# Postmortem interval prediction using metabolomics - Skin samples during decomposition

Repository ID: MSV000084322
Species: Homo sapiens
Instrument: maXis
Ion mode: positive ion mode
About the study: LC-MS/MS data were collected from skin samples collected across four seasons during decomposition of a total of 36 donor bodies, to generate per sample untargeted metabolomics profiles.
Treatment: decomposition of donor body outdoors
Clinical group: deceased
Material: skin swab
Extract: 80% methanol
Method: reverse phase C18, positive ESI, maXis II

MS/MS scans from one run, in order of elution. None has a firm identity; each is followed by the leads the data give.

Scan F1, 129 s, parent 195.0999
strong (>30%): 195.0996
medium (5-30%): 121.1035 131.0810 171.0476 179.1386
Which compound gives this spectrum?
Best ion formula, uncertain: C11H15O3+. This scan alone may not settle the call.

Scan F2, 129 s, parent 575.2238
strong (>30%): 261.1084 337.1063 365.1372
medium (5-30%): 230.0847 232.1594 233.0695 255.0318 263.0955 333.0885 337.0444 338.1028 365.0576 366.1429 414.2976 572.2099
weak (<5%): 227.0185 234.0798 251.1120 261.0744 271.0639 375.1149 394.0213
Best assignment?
Assigned ions: 261.1084 C13H18NaO4+, 251.1120 C10H19O7+. Likely formula C31H36O9 ([M+Na]+, ion C31H36NaO9+). Confidence 0.75.

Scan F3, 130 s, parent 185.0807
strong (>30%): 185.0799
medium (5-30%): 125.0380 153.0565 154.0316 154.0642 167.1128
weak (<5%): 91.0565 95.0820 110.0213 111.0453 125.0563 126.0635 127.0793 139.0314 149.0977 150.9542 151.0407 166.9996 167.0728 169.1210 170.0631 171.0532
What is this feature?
Mass differences fit CH4O to 153.0565. Best ion formula, uncertain: C9H13O4+.

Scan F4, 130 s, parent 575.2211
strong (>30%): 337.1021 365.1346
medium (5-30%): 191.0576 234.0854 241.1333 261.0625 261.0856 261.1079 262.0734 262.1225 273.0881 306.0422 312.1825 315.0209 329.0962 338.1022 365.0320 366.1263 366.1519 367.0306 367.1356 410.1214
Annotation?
Likely formula C31H36O9 ([M+Na]+, ion C31H36NaO9+). This scan alone may not settle the call. Confidence 0.74.

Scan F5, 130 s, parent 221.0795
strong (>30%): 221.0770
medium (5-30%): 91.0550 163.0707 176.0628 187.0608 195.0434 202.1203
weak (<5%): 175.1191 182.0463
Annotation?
Best ion formula, uncertain: C10H14NaO4+. Another ion of the same compound would help confirm this.

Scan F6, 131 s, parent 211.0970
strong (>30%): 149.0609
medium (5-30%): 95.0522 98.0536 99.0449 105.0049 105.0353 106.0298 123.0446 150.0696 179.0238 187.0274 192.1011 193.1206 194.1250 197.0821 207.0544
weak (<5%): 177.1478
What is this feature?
[M+H]+ of C11H14O4, probably 2-(2-Hydroxyethoxy)ethyl benzoate, O=C(OCCOCCO)c1ccccc1. Class: Benzene and substituted derivatives. This scan alone may not settle the call. Confidence 0.70.
Structure candidates for C11H14O4 [M+H]+, most likely first: 2-(2-Hydroxyethoxy)ethyl benzoate, O=C(OCCOCCO)c1ccccc1 (0.70) | not listed (0.30)

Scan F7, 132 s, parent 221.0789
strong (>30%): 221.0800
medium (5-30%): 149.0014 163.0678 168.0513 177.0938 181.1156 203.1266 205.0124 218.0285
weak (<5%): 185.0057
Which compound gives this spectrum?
The ion is C10H14NaO4+. Another ion of the same compound would help confirm this.

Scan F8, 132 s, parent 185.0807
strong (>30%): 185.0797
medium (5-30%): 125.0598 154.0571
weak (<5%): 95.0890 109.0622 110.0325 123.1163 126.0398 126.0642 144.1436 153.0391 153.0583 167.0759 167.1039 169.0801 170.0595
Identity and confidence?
Mass differences fit C2H4O2 to 125.0598. Likely formula C9H12O4 ([M+H]+, ion C9H13O4+).

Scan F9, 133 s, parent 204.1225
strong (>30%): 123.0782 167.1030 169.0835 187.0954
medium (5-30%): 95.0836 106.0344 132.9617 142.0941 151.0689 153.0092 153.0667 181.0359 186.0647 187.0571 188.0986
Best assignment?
Mass differences fit NH3 to 187.0954. Best ion formula, uncertain: C9H18NO4+. Some main peaks are unassigned, so the spectrum may be mixed.

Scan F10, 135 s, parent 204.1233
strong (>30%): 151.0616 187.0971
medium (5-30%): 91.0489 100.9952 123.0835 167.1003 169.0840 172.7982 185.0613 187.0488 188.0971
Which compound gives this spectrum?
Mass differences fit NH3 to 187.0971. The ion is C9H18NO4+. This scan alone may not settle the call.

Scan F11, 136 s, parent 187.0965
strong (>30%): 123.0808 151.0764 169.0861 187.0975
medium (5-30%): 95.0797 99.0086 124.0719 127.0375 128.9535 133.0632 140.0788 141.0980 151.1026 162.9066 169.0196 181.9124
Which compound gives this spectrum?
Mass differences fit H2O to 169.0861, 2 H2O to 151.0764, CH2O2 + H2O to 123.0808. Likely formula C9H14O4 ([M+H]+, ion C9H15O4+). This scan alone may not settle the call. Confidence 0.89.

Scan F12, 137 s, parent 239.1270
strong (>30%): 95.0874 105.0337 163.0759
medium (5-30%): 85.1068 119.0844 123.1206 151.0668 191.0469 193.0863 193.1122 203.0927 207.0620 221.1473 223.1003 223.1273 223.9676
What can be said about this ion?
Mass differences fit C2H6O to 193.0863. Likely formula C13H18O4 ([M+H]+, ion C13H19O4+). Class: Benzene and substituted derivatives. This scan alone may not settle the call. Confidence 0.91.

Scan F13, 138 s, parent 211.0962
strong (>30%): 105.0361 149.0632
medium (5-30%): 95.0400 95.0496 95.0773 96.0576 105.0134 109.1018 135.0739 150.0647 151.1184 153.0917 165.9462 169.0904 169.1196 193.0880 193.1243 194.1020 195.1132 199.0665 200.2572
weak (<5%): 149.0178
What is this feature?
The ion is C11H15O4+. This scan alone may not settle the call. Some main peaks are unassigned, so the spectrum may be mixed.

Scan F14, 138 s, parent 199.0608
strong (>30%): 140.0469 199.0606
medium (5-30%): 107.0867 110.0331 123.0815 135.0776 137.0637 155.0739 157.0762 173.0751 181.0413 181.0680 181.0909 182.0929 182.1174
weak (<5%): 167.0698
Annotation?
Best ion formula, uncertain: C9H11O5+.

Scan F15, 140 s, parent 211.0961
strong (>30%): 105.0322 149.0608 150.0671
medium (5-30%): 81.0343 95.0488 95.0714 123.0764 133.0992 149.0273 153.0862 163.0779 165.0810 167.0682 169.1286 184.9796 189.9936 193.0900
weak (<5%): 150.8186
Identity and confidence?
[M+H]+ of C11H14O4, probably 2-(2-Hydroxyethoxy)ethyl benzoate, O=C(OCCOCCO)c1ccccc1. Class: Benzene and substituted derivatives. This scan alone may not settle the call. Confidence 0.77.
Structure candidates for C11H14O4 [M+H]+, most likely first: 2-(2-Hydroxyethoxy)ethyl benzoate, O=C(OCCOCCO)c1ccccc1 (0.77) | not listed (0.23)

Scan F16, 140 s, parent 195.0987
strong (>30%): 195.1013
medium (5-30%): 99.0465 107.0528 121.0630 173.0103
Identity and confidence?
Best ion formula, uncertain: C11H15O3+. This scan alone may not settle the call.

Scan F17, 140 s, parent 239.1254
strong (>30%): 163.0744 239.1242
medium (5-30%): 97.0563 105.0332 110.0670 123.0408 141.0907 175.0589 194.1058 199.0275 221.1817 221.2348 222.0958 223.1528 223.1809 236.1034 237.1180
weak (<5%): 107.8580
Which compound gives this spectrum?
Likely formula C13H18O4 ([M+H]+, ion C13H19O4+). Class: Benzene and substituted derivatives. This scan alone may not settle the call. Confidence 0.93.
Structure candidates for C13H18O4 [M+H]+, most likely first: 1-(2-hydroxypropoxy)propan-2-yl benzoate, CC(O)COCC(C)OC(=O)c1ccccc1 (0.30) | 3-(3-hydroxypropoxy)propyl benzoate, O=C(OCCCOCCCO)c1ccccc1 (0.11) | 2-(2-hydroxypropoxy)propyl benzoate, CC(O)COC(C)COC(=O)c1ccccc1 (0.05) | 1-(1-hydroxypropan-2-yloxy)propan-2-yl benzoate, CC(CO)OCC(C)OC(=O)c1ccccc1 (0.05) | 2-(1-hydroxypropan-2-yloxy)propyl benzoate, CC(CO)OC(C)COC(=O)c1ccccc1 (0.03) | not listed (0.46)

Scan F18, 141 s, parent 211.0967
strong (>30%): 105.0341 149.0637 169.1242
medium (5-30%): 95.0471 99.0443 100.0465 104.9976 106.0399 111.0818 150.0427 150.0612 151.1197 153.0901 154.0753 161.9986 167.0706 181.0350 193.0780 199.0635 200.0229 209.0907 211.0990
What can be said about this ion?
The ion is C11H15O4+. This scan alone may not settle the call. Some main peaks are unassigned, so the spectrum may be mixed.

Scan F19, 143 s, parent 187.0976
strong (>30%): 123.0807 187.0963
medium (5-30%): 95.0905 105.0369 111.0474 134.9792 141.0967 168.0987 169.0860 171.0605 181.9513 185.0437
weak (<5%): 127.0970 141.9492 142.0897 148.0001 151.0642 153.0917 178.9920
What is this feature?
Mass differences fit CH2O2 + H2O to 123.0807. The ion is C9H15O4+. This scan alone may not settle the call.

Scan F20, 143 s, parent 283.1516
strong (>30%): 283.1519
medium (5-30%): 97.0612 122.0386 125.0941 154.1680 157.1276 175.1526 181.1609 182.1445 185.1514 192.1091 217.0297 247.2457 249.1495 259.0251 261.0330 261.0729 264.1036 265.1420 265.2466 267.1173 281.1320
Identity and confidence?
Mass differences fit H2O to 265.1420. Best ion formula, uncertain: C15H23O5+. This scan alone may not settle the call.

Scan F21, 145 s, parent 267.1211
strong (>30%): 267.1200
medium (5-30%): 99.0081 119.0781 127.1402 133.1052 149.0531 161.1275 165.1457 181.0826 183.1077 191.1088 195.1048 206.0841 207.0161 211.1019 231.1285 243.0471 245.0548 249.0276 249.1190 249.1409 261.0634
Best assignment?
Best ion formula, uncertain: C14H19O5+. This scan alone may not settle the call. Some main peaks are unassigned, so the spectrum may be mixed.

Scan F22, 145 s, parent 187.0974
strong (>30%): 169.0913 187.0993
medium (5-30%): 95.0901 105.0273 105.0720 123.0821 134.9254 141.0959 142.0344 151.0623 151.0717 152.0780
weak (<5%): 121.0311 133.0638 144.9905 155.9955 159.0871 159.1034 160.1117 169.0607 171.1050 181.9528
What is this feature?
Mass differences fit CH2O2 + H2O to 123.0821. Small ions: 123.0821 C8H11O+.
